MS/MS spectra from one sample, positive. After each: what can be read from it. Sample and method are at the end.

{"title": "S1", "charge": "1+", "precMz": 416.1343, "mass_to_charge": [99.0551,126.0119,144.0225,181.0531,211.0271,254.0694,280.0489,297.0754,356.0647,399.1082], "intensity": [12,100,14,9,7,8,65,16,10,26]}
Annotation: Precursor loses NH3 to 399.1082. Small ions: 99.0551 C4H7N2O+. Formula candidates: C13H26N3O10S+, score 0.34. It comes off at 188 s.

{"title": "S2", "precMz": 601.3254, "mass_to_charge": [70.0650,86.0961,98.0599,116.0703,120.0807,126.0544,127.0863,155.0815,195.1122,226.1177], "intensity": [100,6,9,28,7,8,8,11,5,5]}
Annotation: Small ions: 120.0807 C8H10N+, 116.0703 C5H10NO2+, 86.0961 C5H12N+, 70.0650 C4H8N+. It comes off at 271 s.

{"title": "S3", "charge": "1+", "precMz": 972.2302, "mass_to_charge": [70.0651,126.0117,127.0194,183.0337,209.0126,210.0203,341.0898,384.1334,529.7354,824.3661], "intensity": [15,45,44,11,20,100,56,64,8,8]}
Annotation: Small ions: 70.0651 C4H8N+. It comes off at 256 s.

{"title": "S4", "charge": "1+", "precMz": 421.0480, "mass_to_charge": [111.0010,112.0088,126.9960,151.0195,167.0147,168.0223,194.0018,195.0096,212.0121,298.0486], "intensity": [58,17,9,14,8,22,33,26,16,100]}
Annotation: Formula candidates: C13H17N4O8S2+, score 0.24. It comes off at 230 s.

{"title": "S5", "charge": "1+", "precMz": 485.2870, "mass_to_charge": [57.0335,57.0700,71.0855,81.0698,83.0854,85.1011,95.0854,197.9129,313.2729,450.2991], "intensity": [11,26,14,7,7,10,11,7,100,7], "assignment": ["C3H5O+","C4H9+","C5H11+","C6H9+","C6H11+","C6H13+","C7H11+","","C19H37O3+ (loss of C3H9O6P)",""]}
Annotation: Tentatively the lipid LPG 16:0 (C22H45O9P, [M+H]+). Confidence 0.65. It comes off at 355 s.

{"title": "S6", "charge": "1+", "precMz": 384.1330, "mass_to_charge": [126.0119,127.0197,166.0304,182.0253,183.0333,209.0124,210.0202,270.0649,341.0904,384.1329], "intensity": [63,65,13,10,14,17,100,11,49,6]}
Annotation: No annotation. It comes off at 255 s.

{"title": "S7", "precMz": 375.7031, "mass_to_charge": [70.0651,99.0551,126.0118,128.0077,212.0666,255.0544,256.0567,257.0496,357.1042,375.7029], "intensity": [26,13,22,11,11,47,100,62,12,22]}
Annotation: Small ions: 99.0551 C4H7N2O+, 70.0651 C4H8N+. It comes off at 178 s.

{"title": "S8", "charge": "1+", "precMz": 581.3079, "mass_to_charge": [55.0544,67.0541,69.0699,81.0698,83.0854,95.0853,98.9840,155.0102,265.2517,339.2882], "intensity": [28,18,27,25,19,19,100,94,20,70], "assignment": ["C4H7+","C5H7+","C5H9+","C6H9+","C6H11+","C7H11+","H4O4P+","C3H8O5P+","C18H33O+","C21H39O3+"]}
Annotation: Tentatively the lipid LPI 18:1 (C27H51O12P, [M+H-H2O]+). Confidence 0.53. It comes off at 382 s.

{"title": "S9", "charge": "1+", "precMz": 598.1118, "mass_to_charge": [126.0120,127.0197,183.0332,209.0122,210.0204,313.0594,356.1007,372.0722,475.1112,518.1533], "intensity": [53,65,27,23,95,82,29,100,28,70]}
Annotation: Precursor loses SO3 to 518.1533. It comes off at 204 s.

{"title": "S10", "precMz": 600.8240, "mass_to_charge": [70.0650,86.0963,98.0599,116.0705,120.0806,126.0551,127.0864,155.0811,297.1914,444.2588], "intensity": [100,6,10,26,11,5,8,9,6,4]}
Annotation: Small ions: 120.0806 C8H10N+, 116.0705 C5H10NO2+, 86.0963 C5H12N+, 70.0650 C4H8N+. It comes off at 270 s.

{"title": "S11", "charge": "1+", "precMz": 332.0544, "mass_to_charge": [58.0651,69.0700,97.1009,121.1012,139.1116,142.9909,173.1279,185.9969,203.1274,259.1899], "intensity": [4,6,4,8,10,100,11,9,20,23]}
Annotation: Small ions: 121.1012 C9H13+, 69.0700 C5H9+. Formula candidates: C11H14N3O7S+, score 0.41. It comes off at 227 s.

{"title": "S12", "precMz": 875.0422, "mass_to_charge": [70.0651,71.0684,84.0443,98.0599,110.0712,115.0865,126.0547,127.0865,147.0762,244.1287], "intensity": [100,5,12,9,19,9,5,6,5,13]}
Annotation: Small ions: 115.0865 C5H11N2O+, 84.0443 C4H6NO+, 70.0651 C4H8N+. It comes off at 195 s.

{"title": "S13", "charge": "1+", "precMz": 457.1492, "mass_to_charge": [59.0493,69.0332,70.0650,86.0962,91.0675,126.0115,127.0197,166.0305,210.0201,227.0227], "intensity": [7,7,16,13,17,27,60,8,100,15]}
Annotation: Small ions: 86.0962 C5H12N+, 70.0650 C4H8N+, 59.0493 C3H7O+. It comes off at 224 s.

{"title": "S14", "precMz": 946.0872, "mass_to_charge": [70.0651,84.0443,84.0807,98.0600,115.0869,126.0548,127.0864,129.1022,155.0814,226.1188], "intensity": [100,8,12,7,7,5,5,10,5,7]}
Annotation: Small ions: 115.0869 C5H11N2O+, 84.0807 C5H10N+, 84.0443 C4H6NO+, 70.0651 C4H8N+. It comes off at 204 s.

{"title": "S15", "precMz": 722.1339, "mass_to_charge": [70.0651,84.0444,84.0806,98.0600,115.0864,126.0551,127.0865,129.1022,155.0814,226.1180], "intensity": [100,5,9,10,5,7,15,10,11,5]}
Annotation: Small ions: 126.0551 C6H8NO2+, 84.0806 C5H10N+, 70.0651 C4H8N+. It comes off at 199 s.

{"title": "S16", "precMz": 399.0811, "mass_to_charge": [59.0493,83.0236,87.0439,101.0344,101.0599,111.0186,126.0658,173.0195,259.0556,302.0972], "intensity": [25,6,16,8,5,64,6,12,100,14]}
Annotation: Small ions: 111.0186 C4H3N2O2+, 87.0439 C4H7O2+, 83.0236 C3H3N2O+, 59.0493 C3H7O+. Formula candidates: C13H16N6O7P+, score 0.32. It comes off at 125 s.

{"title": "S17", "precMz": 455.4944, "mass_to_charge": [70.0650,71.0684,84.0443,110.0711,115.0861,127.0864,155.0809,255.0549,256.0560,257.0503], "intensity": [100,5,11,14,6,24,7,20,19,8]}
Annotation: Small ions: 115.0861 C5H11N2O+, 84.0443 C4H6NO+, 70.0650 C4H8N+. Formula candidates: C29H63N2O+, score 0.13. It comes off at 174 s.

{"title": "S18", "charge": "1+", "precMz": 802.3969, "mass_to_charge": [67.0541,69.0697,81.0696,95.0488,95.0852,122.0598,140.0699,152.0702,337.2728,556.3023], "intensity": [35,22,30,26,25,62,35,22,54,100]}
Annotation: Small ions: 95.0852 C7H11+, 81.0696 C6H9+, 69.0697 C5H9+, 67.0541 C5H7+. It comes off at 423 s.

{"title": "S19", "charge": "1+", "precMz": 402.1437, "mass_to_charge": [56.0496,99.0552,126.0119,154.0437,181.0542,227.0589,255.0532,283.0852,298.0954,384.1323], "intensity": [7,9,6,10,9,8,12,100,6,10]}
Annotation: Small ions: 99.0552 C4H7N2O+, 56.0496 C3H6N+. Formula candidates: C15H24N5O6S+, score 0.12. It comes off at 235 s.

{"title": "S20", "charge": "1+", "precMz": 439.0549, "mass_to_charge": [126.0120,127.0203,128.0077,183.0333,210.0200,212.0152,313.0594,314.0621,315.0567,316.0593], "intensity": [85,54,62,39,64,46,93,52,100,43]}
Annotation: Unknown. It comes off at 206 s.

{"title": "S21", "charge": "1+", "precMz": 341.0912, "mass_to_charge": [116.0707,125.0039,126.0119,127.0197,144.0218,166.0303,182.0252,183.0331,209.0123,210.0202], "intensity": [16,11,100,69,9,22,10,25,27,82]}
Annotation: Small ions: 116.0707 C5H10NO2+. Formula candidates: C13H17N4O5S+, score 0.34. It comes off at 254 s.

{"title": "S22", "charge": "1+", "precMz": 711.1965, "mass_to_charge": [70.0651,126.0117,127.0196,166.0302,183.0335,209.0126,210.0203,313.0590,356.1013,697.0381], "intensity": [37,43,24,16,35,39,47,100,37,15], "assignment": ["C4H8N+","C4H4N3S+","C4H5N3S+•","","C6H7N4OS+","","","","",""]}
Annotation: [2M+H]+ of C13H17N5O5S; best candidate, uncertain: CC1NC(=O)C1NC(=O)C(=NOC(C)(C)C(=O)O)c1csc(N)n1. Another ion of the same compound would help confirm this. Confidence 0.58. It comes off at 220 s.

{"title": "S23", "charge": "1+", "precMz": 388.1281, "mass_to_charge": [56.0497,99.0552,126.0119,154.0431,181.0540,198.0329,241.0748,269.0697,284.0806,370.1170], "intensity": [7,8,5,11,11,7,9,100,7,7], "assignment": ["C3H6N+","C4H7N2O+","C4H4N3S+","C6H8N3S+","C7H9N4S+","C7H8N3O2S+ (loss of C7H14N2O4)","","C10H13N4O3S+ (loss of C4H9NO3)","C10H14N5O3S+ (loss of C4H8O3)","C14H20N5O5S+ (loss of H2O)"]}
Annotation: Likely formula C14H21N5O6S ([M+H]+, ion C14H22N5O6S+). Confidence 0.80. It comes off at 217 s.

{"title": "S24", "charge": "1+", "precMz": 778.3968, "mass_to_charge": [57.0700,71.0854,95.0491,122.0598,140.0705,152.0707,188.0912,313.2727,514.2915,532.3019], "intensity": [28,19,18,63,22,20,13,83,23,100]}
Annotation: Small ions: 71.0854 C5H11+, 57.0700 C4H9+. It comes off at 437 s.

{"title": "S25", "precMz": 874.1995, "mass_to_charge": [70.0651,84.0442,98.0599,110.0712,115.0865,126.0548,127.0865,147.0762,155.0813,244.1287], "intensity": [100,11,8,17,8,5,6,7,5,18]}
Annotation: Small ions: 115.0865 C5H11N2O+, 84.0442 C4H6NO+, 70.0651 C4H8N+. It comes off at 196 s.

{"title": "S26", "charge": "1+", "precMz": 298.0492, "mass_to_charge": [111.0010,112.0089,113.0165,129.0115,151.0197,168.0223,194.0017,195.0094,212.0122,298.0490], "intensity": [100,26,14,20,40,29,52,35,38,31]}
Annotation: Formula candidates: C11H12N3O5S+, score 0.68. If right, neutral C11H11N3O5S, [M+H]+. Assuming C11H12N3O5S+: fragments: 212.0122 C7H6N3O3S+, 194.0017 C7H4N3O2S+, 168.0223 C6H6N3OS+, 129.0115 C4H5N2OS+, 113.0165 C4H5N2S+, 111.0010 C4H3N2S+. It comes off at 230 s.

{"title": "S27", "charge": "1+", "precMz": 537.1066, "mass_to_charge": [57.0211,126.0119,127.0196,155.0145,182.0252,183.0333,209.0126,210.0202,227.0229,414.1070], "intensity": [4,19,56,5,8,10,4,100,14,8], "assignment": ["","C4H4N3S+","C4H5N3S+•","","","C6H7N4OS+","C7H5N4O2S+","","","C16H16N9O3S+ (loss of C2H5NO3S)"]}
Annotation: Tentative composition C18H21N10O6S2+. Confidence 0.64. It comes off at 223 s.
Ranked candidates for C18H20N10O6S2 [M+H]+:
- CON=C(C(=O)NC1C(=O)N2C(C(=O)NCC(=O)O)=C(Cn3nnc(C)n3)CSC12)c1csc(N)n1 (in silico), p=12%
- CON=C(C(=O)NC1C(=O)N2C(C(=O)NCC(=O)O)C(Cn3nnc(C)n3)=CSC12)c1csc(N)n1 (in silico), p=4%
- other, p=84%

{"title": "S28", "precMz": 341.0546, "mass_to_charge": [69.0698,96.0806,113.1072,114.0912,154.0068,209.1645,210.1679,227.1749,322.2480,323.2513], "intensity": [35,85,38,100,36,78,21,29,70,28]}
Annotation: Small ions: 113.1072 C6H13N2+, 96.0806 C6H10N+, 69.0698 C5H9+. It comes off at 234 s.

{"title": "S29", "charge": "1+", "precMz": 556.3601, "mass_to_charge": [55.0544,57.0336,57.0700,67.0542,69.0699,81.0695,83.0855,95.0852,121.1008,339.2884], "intensity": [7,6,6,7,12,6,11,9,5,100], "assignment": ["C4H7+","C3H5O+","C4H9+","C5H7+","C5H9+","C6H9+","C6H11+","C7H11+","C9H13+","C21H39O3+"]}
Annotation: Probably LPG 20:1, C26H51O9P, as [M+NH4]+. Confidence 0.75. It comes off at 403 s.

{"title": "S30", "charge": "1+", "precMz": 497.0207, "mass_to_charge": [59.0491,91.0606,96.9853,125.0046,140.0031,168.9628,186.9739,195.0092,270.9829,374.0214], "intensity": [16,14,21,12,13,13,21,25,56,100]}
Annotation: Small ions: 59.0491 C3H7O+. It comes off at 264 s.

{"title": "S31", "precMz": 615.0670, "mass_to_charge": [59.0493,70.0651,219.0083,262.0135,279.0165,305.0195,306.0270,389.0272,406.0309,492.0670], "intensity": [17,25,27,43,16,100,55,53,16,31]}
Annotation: Small ions: 70.0651 C4H8N+, 59.0493 C3H7O+. It comes off at 233 s.

{"title": "S32", "charge": "1+", "precMz": 506.1004, "mass_to_charge": [126.0116,127.0198,138.0118,155.0144,196.0538,197.0608,210.0204,280.0617,383.1005,426.1421], "intensity": [17,72,14,13,15,18,69,100,34,35], "assignment": ["C4H4N3S+","C4H5N3S+•","C5H4N3S+","C5H5N3OS+•","C8H10N3OS+","C6H9N6S+","","","","C18H20N9O2S+ (loss of SO3)"]}
Annotation: Tentative composition C18H20N9O5S2+. Confidence 0.56. It comes off at 225 s.

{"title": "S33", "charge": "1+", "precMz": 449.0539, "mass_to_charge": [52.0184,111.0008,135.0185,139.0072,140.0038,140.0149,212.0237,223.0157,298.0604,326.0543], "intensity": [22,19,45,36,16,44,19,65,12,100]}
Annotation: Small ions: 52.0184 C3H2N+. It comes off at 246 s.

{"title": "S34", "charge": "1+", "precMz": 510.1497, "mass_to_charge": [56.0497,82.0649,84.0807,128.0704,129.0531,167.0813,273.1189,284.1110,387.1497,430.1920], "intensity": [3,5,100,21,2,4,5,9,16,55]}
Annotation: Precursor loses SO3 to 430.1920. Small ions: 84.0807 C5H10N+, 82.0649 C5H8N+. It comes off at 183 s.

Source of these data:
Sample origin: Homo sapiens
Instrument: Q Exactive
Sample: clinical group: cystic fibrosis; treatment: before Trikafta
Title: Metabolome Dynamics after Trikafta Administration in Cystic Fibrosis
